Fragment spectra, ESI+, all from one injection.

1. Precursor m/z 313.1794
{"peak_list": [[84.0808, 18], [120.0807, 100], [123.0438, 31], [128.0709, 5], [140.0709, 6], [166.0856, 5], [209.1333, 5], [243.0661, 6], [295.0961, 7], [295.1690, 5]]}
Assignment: Small ions: 123.0438 C7H7O2+, 120.0807 C8H10N+, 84.0808 C5H10N+. Formula: undetermined. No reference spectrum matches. RT 2.9 min.

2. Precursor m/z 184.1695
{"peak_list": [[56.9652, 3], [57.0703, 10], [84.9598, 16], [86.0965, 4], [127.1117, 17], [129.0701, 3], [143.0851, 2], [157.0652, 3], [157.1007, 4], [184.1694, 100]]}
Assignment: Likely formula C11H21NO ([M+H]+, ion C11H22NO+). RT 3.4 min.

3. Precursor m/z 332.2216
{"peak_list": [[84.0812, 7, "C5H10N+"], [107.0494, 3, "C7H7O+"], [107.0856, 3, "C8H11+"], [123.0440, 37, "C7H7O2+"], [124.0476, 5], [149.0602, 4, "C9H9O2+"], [209.0826, 3], [288.1979, 4], [308.7248, 3], [332.2217, 100, "C20H30NO3+ precursor"]]}
Assignment: Tentative composition C20H30NO3+. RT 3.3 min.

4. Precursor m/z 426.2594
{"peak_list": [[81.0700, 2, "C6H9+"], [83.0604, 3, "C4H7N2+"], [84.0808, 3, "C5H10N+"], [95.0603, 4, "C5H7N2+"], [110.0712, 51, "C5H8N3+"], [112.0870, 4, "C5H10N3+"], [156.0766, 20, "C6H10N3O2+"], [380.2541, 23, "C20H34N3O4+ loss of CH2O2"], [382.2687, 3, "C20H36N3O4+ loss of CO2"], [426.2597, 100, "C21H36N3O6+ precursor"]]}
Assignment: Likely formula C21H35N3O6 ([M+H]+, ion C21H36N3O6+). A better scan would help confirm this. RT 3.1 min.

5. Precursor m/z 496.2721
{"peak_list": [[126.0218, 100, "C2H8NO3S+"], [157.1007, 10, "C12H13+"], [208.0639, 31, "C7H14NO4S+"], [227.1428, 12, "C16H19O+"], [228.1045, 11, "C11H18NO2S+"], [317.2257, 36, "C24H29+"], [335.2368, 98, "C24H31O+"], [353.2493, 19, "C21H37O2S+"], [460.2514, 18, "C26H38NO4S+ loss of 2 H2O"], [478.2623, 37, "C26H40NO5S+ loss of H2O"]]}
Assignment: Tentatively 7-oxo-taurodeoxycholate, CC(CCC(=O)NCCS(=O)(=O)O)C1CCC2C3C(=O)CC4CC(O)CCC4(C)C3CC(O)C12C or a related isomer (C26H43NO7S, [M+H-H2O]+). RT 3.5 min.
Structure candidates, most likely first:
7-oxo-taurodeoxycholate, CC(CCC(=O)NCCS(=O)(=O)O)C1CCC2C3C(=O)CC4CC(O)CCC4(C)C3CC(O)C12C as [M+H-H2O]+ 0.28
CC(CCC(=O)NCCS(=O)(=O)O)C1CCC2C3=CCC4CC(O)CCC4(C)C3CC(=O)C21C as [M+H]+ (in silico) 0.09
something else 0.63

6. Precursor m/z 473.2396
{"peak_list": [[72.0810, 15, "C4H10N+"], [84.0809, 12, "C5H10N+"], [114.1026, 25, "C5H12N3+"], [115.0866, 23, "C5H11N2O+"], [255.1014, 13, "C16H15O3+"], [297.1106, 16, "C16H15N3O3+•"], [396.1818, 13, "C23H26NO5+ loss of CH7N3O"], [410.2072, 12, "C23H28N3O4+ loss of CH5NO2"], [438.2024, 14, "C24H28N3O5+ loss of H2O + NH3"], [473.2390, 100, "C24H33N4O6+ precursor"]]}
Assignment: Likely formula C24H32N4O6 ([M+H]+, ion C24H33N4O6+). A better scan would help confirm this. RT 2.9 min.

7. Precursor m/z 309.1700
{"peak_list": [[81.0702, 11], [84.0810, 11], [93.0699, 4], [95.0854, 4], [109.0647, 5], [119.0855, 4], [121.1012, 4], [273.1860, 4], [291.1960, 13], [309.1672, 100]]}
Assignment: Small ions: 121.1012 C9H13+, 119.0855 C9H11+, 109.0647 C7H9O+, 95.0854 C7H11+, 93.0699 C7H9+, 84.0810 C5H10N+, 81.0702 C6H9+. Formula: undetermined. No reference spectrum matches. RT 2.9 min.

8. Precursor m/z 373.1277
{"peak_list": [[81.0698, 8, "C6H9+"], [95.0852, 9, "C7H11+"], [109.1012, 8, "C8H13+"], [139.1113, 7, "C9H15O+"], [170.0601, 26], [230.1573, 33], [271.0969, 8, "C16H15O4+"], [313.1062, 71, "C18H17O5+ loss of C2H4O2"], [333.0623, 20], [355.1178, 100, "C20H19O6+ loss of H2O"]]}
Assignment: Tentative composition C20H21O7+. RT 3.6 min.

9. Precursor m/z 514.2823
{"peak_list": [[126.0217, 68, "C2H8NO3S+"], [208.0639, 25, "C7H14NO4S+"], [227.1430, 24, "C16H19O+"], [235.1476, 12, "C18H19+"], [253.1588, 25, "C18H21O+"], [317.2263, 28, "C24H29+"], [335.2362, 100, "C24H31O+"], [336.2396, 11], [460.2509, 33, "C26H38NO4S+ loss of 3 H2O"], [478.2614, 28, "C26H40NO5S+ loss of 2 H2O"]]}
Assignment: [M+H]+ of C26H43NO7S; best candidate, uncertain: 7-oxo-taurodeoxycholate, CC(CCC(=O)NCCS(=O)(=O)O)C1CCC2C3C(=O)CC4CC(O)CCC4(C)C3CC(O)C12C. Likely class: Steroids and steroid derivatives. RT 3.5 min.
Structure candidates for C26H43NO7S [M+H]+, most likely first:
7-oxo-taurodeoxycholate, CC(CCC(=O)NCCS(=O)(=O)O)C1CCC2C3C(=O)CC4CC(O)CCC4(C)C3CC(O)C12C 0.52
something else 0.48

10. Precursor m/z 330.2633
{"peak_list": [[70.0656, 3, "C4H8N+"], [86.0967, 3, "C5H12N+"], [123.0440, 5, "C7H7O2+"], [130.1229, 3, "C7H16NO+"], [149.0595, 26, "C9H9O2+"], [289.0880, 3], [294.2415, 19, "C18H32NO2+ loss of 2 H2O"], [295.0966, 3], [312.2535, 23, "C18H34NO3+ loss of H2O"], [330.2630, 100, "C18H36NO4+ precursor"]]}
Assignment: Likely formula C18H35NO4 ([M+H]+, ion C18H36NO4+). RT 3.1 min.
Structure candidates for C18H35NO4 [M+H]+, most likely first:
CC1NC(CCCCCCCCCC(O)CC(=O)O)CCC1O 0.06
CC(O)C1CCC(CCCCCCCCCC(O)CC(=O)O)N1 0.04
something else 0.90

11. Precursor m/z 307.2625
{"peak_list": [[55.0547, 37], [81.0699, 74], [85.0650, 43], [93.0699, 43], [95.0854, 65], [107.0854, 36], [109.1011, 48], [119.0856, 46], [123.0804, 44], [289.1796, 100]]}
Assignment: Small ions: 123.0804 C8H11O+, 119.0856 C9H11+, 109.1011 C8H13+, 107.0854 C8H11+, 95.0854 C7H11+, 93.0699 C7H9+, 85.0650 C5H9O+, 81.0699 C6H9+, 55.0547 C4H7+. Formula: undetermined. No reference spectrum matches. RT 3.4 min.

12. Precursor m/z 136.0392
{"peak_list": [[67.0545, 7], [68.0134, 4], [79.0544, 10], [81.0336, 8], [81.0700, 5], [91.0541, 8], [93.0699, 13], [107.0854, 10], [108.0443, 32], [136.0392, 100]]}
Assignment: Ion formula C7H6NO2+; adduct and structure open. RT 3.6 min.

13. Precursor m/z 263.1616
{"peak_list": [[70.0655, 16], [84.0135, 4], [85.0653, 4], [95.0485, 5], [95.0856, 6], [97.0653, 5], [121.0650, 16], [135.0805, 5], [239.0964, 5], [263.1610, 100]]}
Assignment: Small ions: 97.0653 C6H9O+, 95.0856 C7H11+, 85.0653 C5H9O+, 70.0655 C4H8N+. Formula: undetermined. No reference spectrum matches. RT 3.0 min.

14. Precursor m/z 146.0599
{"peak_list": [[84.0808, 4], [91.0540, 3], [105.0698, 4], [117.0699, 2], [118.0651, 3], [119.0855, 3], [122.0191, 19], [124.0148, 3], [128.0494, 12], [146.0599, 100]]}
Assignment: Ion formula C9H8NO+; adduct and structure open. RT 3.2 min.

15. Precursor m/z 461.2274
{"peak_list": [[70.0653, 4, "C4H8N+"], [72.0810, 100, "C4H10N+"], [84.0811, 3], [89.1073, 44, "C4H13N2+"], [137.0598, 23, "C8H9O2+"], [285.1127, 9, "C17H17O4+"], [327.1213, 5, "C19H19O5+"], [401.1590, 4], [444.1991, 4], [461.2265, 21, "C24H33N2O7+ precursor"]]}
Assignment: Tentative composition C24H33N2O7+. Another ion of the same compound would help confirm this. RT 3.1 min.

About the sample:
Sample origin: Mus musculus
Mass spectrometer: Q Exactive
This injection: extract: methanol-water (1:1); sleep: ad libitum; material: stool; strain: C57BL/6N; treatment: MV; method: C18 reverse phase, positive mode, Q Exactive; latitude and longitude as deposited: 42.06 N, 87.67 W; time: post stress
Data set: ONR Primary - Stool
Keywords: sleep, GNPS, ONR, Stool, Metabolomics
